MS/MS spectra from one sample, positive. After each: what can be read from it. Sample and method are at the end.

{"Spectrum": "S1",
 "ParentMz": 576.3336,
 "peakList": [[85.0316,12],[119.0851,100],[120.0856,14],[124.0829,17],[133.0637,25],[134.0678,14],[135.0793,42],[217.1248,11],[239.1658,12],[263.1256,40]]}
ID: Small ions: 119.0851 C9H11+. Formula: undetermined. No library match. RT 522 s.

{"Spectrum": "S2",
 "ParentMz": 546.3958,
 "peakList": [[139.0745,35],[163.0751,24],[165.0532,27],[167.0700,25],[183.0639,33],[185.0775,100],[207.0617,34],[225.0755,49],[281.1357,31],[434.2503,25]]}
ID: Formula: undetermined. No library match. RT 574 s.

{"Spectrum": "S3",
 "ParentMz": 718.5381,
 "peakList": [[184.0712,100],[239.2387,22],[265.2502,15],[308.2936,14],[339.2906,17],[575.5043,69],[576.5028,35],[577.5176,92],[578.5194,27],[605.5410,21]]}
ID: Composition C39H77NO8P+; not identified further. Likely class: Glycerophospholipids. (p = 0.99). RT 577 s.
Peak formulas, by exact mass: 605.5410 = C38H71NO4+• | 577.5176 = C37H69O4+ | 575.5043 = C37H67O4+ | 339.2906 = C21H39O3+ | 308.2936 = C20H38NO+

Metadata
Organism listed for the study: Pseudomonas aeruginosa group
Instrument: maXis
Study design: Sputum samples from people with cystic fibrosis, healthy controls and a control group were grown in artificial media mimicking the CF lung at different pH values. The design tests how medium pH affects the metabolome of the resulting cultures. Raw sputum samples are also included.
Sample metadata: material: sputum culture in artificial CF medium; setting: pH 6.5
Dataset: WinCF pH Experiments
